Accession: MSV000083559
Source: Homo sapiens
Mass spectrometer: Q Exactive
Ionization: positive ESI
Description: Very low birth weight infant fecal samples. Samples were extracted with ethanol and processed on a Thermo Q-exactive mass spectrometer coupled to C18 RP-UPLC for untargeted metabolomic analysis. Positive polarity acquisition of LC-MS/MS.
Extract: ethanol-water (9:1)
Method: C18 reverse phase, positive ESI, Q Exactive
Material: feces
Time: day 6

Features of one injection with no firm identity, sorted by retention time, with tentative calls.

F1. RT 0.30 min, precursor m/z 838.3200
60.045 7 C2H6NO+
84.045 10 C4H6NO+
126.055 64 C6H8NO2+
138.055 24 C7H8NO2+
144.066 26 C6H10NO3+
168.066 10 C8H10NO3+
186.076 40 C8H12NO4+
204.087 100 C8H14NO5+
205.090 7
366.141 8 C14H24NO10+
ID: Tentatively CC(=O)NC1C(OC2C(O)C(CO)OC(OC3C(O)C(CO)OC(O)C3OC3OC(C)C(O)C(O)C3O)C2OC2OC(C)C(O)C(O)C2O)OC(CO)C(O)C1O or a related isomer (C32H55NO24, [M+H]+). Likely class: Organooxygen compounds.
Structure candidates for C32H55NO24 [M+H]+, most likely first: 4% CC(=O)NC1C(OC2C(O)C(CO)OC(OC3C(O)C(CO)OC(O)C3OC3OC(C)C(O)C(O)C3O)C2OC2OC(C)C(O)C(O)C2O)OC(CO)C(O)C1O | 4% CC(=O)NC1C(OC2C(O)C(CO)OC(OC3C(CO)OC(O)C(O)C3OC3OC(C)C(O)C(O)C3O)C2OC2OC(C)C(O)C(O)C2O)OC(CO)C(O)C1O | 4% Glycan iso-A-Pentasaccharide, CC(=O)NC1C(OC2C(O)C(CO)OC(OC3C(O)C(O)OC(CO)C3OC3OC(C)C(O)C(O)C3O)C2OC2OC(C)C(O)C(O)C2O)OC(CO)C(O)C1O | 88% something else

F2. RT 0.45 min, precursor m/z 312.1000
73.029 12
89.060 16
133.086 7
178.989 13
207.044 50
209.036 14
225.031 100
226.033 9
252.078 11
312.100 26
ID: Neutral losses: C2H4O2 to 252.078. Fragments with one fitting formula: 89.060 C4H9O2+, 73.029 C3H5O2+.

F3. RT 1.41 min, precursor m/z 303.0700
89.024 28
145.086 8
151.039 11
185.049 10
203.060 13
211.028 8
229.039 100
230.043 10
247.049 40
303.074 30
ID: Fragments with one fitting formula: 145.086 C7H13O3+, 89.024 C3H5O3+.
